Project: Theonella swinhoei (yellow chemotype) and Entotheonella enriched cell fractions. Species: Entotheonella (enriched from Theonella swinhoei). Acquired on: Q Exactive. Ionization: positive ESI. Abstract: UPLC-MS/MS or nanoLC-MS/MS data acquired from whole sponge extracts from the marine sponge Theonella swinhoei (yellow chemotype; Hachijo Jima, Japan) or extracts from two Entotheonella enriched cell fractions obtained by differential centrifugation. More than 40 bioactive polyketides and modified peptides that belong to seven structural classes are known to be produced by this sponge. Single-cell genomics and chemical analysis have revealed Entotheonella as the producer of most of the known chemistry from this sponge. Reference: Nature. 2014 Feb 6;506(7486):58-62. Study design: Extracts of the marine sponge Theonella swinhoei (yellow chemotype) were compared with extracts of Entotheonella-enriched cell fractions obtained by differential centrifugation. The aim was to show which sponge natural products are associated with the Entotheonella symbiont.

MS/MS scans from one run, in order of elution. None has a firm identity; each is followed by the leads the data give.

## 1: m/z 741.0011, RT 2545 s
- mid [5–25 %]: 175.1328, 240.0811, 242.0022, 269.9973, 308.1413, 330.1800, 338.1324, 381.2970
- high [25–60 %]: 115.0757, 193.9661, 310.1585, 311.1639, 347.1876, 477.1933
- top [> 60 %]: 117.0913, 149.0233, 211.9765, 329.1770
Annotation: By mass alone: 117.0913 C6H13O2+, 115.0757 C6H11O2+. No confident formula. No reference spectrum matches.

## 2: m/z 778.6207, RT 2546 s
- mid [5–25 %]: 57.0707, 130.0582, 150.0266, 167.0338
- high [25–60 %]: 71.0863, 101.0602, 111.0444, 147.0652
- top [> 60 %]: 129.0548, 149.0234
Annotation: By mass alone: 129.0548 C6H9O3+, 111.0444 C6H7O2+, 101.0602 C5H9O2+, 71.0863 C5H11+. No confident formula. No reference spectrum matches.

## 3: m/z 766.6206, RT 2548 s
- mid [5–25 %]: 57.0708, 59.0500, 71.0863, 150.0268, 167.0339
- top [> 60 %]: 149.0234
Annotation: By mass alone: 71.0863 C5H11+, 59.0500 C3H7O+. No confident formula. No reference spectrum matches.

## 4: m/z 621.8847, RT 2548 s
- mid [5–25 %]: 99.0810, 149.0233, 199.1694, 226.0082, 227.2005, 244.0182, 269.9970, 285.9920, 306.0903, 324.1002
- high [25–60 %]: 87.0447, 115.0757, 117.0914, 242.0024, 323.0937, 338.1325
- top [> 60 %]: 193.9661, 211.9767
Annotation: By mass alone: 117.0914 C6H13O2+, 115.0757 C6H11O2+, 99.0810 C6H11O+, 87.0447 C4H7O2+. No confident formula. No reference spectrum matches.

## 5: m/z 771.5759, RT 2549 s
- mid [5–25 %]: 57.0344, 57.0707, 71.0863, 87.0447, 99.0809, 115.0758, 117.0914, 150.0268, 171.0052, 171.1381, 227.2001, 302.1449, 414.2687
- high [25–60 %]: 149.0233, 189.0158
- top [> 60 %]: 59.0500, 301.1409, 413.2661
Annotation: By mass alone: 117.0914 C6H13O2+, 115.0758 C6H11O2+, 99.0809 C6H11O+, 87.0447 C4H7O2+, 71.0863 C5H11+, 59.0500 C3H7O+, 57.0707 C4H9+. No confident formula. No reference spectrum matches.

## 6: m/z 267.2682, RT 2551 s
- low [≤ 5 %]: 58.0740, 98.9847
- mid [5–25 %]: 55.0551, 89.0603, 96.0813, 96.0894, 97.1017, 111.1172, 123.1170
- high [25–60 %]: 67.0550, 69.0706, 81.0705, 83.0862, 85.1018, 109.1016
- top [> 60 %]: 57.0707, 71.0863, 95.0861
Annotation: By mass alone: 123.1170 C9H15+, 111.1172 C8H15+, 109.1016 C8H13+, 97.1017 C7H13+, 95.0861 C7H11+, 85.1018 C6H13+, 83.0862 C6H11+, 81.0705 C6H9+, 71.0863 C5H11+, 69.0706 C5H9+, 67.0550 C5H7+. No confident formula. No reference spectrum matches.

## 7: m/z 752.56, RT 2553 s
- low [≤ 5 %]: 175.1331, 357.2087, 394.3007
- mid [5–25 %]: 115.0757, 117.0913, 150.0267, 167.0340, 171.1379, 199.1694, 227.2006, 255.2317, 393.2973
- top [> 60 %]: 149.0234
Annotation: By mass alone: 117.0913 C6H13O2+, 115.0757 C6H11O2+. No confident formula. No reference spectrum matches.

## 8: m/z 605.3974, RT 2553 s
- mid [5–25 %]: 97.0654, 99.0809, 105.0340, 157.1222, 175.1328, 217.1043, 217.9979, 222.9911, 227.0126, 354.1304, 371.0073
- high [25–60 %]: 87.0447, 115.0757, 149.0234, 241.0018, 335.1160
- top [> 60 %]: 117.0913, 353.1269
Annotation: By mass alone: 117.0913 C6H13O2+, 115.0757 C6H11O2+, 99.0809 C6H11O+, 97.0654 C6H9O+, 87.0447 C4H7O2+. No confident formula. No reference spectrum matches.

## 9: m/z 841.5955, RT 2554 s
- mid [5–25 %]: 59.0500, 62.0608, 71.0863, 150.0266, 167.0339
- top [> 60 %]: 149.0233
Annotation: By mass alone: 71.0863 C5H11+, 62.0608 C2H8NO+, 59.0500 C3H7O+. No confident formula. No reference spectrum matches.

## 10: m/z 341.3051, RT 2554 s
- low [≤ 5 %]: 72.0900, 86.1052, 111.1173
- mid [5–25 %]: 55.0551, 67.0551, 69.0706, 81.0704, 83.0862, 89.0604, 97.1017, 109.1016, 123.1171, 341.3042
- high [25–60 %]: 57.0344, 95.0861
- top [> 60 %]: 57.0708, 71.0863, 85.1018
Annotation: By mass alone: 123.1171 C9H15+, 109.1016 C8H13+, 97.1017 C7H13+, 95.0861 C7H11+, 89.0604 C4H9O2+, 85.1018 C6H13+, 83.0862 C6H11+, 81.0704 C6H9+, 71.0863 C5H11+, 69.0706 C5H9+, 67.0551 C5H7+. No confident formula. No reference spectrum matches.

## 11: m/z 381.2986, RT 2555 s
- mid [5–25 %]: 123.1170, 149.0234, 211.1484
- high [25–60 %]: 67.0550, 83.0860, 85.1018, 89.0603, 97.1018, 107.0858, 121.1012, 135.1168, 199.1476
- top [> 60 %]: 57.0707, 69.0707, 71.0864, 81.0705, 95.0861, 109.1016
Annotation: By mass alone: 123.1170 C9H15+, 121.1012 C9H13+, 109.1016 C8H13+, 107.0858 C8H11+, 97.1018 C7H13+, 95.0861 C7H11+, 89.0603 C4H9O2+, 85.1018 C6H13+, 83.0860 C6H11+, 81.0705 C6H9+, 71.0864 C5H11+, 69.0707 C5H9+, 67.0550 C5H7+. No confident formula. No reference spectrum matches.

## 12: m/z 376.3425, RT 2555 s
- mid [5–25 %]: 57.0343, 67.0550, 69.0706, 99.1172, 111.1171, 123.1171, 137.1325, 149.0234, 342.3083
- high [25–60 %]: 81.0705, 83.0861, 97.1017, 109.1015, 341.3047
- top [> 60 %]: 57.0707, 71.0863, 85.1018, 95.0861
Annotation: By mass alone: 137.1325 C10H17+, 123.1171 C9H15+, 111.1171 C8H15+, 109.1015 C8H13+, 99.1172 C7H15+, 97.1017 C7H13+, 95.0861 C7H11+, 85.1018 C6H13+, 83.0861 C6H11+, 81.0705 C6H9+, 71.0863 C5H11+, 69.0706 C5H9+, 67.0550 C5H7+, 57.0343 C3H5O+. No confident formula. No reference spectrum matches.

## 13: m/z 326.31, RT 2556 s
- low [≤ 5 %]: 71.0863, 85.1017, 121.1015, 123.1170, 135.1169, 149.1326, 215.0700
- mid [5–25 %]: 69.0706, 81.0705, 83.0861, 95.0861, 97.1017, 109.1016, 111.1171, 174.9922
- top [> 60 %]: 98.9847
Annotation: By mass alone: 111.1171 C8H15+, 109.1016 C8H13+, 97.1017 C7H13+, 95.0861 C7H11+, 83.0861 C6H11+, 81.0705 C6H9+, 69.0706 C5H9+. No confident formula. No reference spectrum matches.

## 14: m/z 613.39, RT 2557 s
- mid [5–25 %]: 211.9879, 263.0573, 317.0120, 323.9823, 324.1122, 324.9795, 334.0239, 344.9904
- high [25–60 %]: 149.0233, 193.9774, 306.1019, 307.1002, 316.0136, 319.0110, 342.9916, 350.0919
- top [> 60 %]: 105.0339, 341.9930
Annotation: No confident formula. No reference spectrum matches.

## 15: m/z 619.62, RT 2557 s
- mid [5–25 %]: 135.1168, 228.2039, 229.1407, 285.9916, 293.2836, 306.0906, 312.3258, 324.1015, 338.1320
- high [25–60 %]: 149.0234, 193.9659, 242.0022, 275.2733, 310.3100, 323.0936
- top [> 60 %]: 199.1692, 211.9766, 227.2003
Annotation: By mass alone: 135.1168 C10H15+. No confident formula. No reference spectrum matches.

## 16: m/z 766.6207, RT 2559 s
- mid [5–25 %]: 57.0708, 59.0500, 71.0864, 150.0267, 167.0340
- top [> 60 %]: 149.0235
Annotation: By mass alone: 71.0864 C5H11+, 59.0500 C3H7O+. No confident formula. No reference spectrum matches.

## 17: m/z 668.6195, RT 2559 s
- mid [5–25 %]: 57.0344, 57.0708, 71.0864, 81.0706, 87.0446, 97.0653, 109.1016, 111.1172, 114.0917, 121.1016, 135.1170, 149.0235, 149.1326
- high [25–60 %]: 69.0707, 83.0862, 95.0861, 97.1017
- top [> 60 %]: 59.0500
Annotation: By mass alone: 149.1326 C11H17+, 135.1170 C10H15+, 121.1016 C9H13+, 114.0917 C6H12NO+, 111.1172 C8H15+, 109.1016 C8H13+, 97.1017 C7H13+, 97.0653 C6H9O+, 95.0861 C7H11+, 87.0446 C4H7O2+, 83.0862 C6H11+, 81.0706 C6H9+, 71.0864 C5H11+, 69.0707 C5H9+, 59.0500 C3H7O+. No confident formula. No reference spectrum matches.

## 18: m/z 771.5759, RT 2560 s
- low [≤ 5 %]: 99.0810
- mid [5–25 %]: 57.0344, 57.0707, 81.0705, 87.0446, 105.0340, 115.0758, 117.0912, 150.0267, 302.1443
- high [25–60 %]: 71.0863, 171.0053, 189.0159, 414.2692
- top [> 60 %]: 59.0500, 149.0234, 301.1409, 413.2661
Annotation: By mass alone: 117.0912 C6H13O2+, 115.0758 C6H11O2+, 87.0446 C4H7O2+, 81.0705 C6H9+, 71.0863 C5H11+, 59.0500 C3H7O+, 57.0707 C4H9+. No confident formula. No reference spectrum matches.

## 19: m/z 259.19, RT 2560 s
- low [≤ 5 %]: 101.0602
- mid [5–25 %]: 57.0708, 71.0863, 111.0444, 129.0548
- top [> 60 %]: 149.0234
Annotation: By mass alone: 129.0548 C6H9O3+, 71.0863 C5H11+. No confident formula. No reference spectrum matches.

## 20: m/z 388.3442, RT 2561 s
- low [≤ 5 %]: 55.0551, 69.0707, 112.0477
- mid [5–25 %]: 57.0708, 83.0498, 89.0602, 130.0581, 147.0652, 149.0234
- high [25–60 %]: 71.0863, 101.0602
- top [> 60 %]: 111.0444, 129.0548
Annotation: By mass alone: 129.0548 C6H9O3+, 111.0444 C6H7O2+, 101.0602 C5H9O2+, 89.0602 C4H9O2+, 83.0498 C5H7O+, 71.0863 C5H11+. No confident formula. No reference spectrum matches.

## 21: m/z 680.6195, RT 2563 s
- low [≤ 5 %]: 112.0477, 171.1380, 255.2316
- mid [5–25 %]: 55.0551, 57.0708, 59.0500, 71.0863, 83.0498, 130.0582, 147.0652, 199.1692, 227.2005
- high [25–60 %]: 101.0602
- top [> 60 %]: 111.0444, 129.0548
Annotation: By mass alone: 129.0548 C6H9O3+, 111.0444 C6H7O2+, 101.0602 C5H9O2+, 83.0498 C5H7O+, 71.0863 C5H11+, 59.0500 C3H7O+. No confident formula. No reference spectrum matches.

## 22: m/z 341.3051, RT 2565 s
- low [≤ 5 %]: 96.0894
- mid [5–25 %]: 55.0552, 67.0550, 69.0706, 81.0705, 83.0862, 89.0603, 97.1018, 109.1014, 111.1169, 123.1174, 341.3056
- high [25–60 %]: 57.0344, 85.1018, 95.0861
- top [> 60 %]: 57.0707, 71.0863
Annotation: By mass alone: 123.1174 C9H15+, 111.1169 C8H15+, 109.1014 C8H13+, 97.1018 C7H13+, 95.0861 C7H11+, 89.0603 C4H9O2+, 85.1018 C6H13+, 83.0862 C6H11+, 81.0705 C6H9+, 71.0863 C5H11+, 69.0706 C5H9+, 67.0550 C5H7+. No confident formula. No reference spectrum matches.

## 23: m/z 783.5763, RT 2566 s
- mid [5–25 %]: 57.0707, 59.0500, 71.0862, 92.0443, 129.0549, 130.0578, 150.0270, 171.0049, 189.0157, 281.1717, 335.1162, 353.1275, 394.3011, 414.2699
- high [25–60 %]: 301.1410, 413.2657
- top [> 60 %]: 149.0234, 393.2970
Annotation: By mass alone: 129.0549 C6H9O3+, 71.0862 C5H11+, 59.0500 C3H7O+, 57.0707 C4H9+. No confident formula. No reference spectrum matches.

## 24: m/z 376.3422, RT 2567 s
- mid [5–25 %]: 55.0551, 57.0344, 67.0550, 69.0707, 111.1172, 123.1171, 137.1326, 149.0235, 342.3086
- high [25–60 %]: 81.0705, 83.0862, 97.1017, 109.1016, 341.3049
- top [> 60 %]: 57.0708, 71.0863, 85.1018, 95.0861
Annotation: By mass alone: 137.1326 C10H17+, 123.1171 C9H15+, 111.1172 C8H15+, 109.1016 C8H13+, 97.1017 C7H13+, 95.0861 C7H11+, 85.1018 C6H13+, 83.0862 C6H11+, 81.0705 C6H9+, 71.0863 C5H11+, 69.0707 C5H9+, 67.0550 C5H7+. No confident formula. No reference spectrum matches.

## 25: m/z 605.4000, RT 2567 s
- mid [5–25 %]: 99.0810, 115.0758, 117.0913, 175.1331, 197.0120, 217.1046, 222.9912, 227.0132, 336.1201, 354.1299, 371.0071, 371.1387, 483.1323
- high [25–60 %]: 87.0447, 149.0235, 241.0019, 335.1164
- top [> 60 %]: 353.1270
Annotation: By mass alone: 117.0913 C6H13O2+, 115.0758 C6H11O2+, 99.0810 C6H11O+, 87.0447 C4H7O2+. No confident formula. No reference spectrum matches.
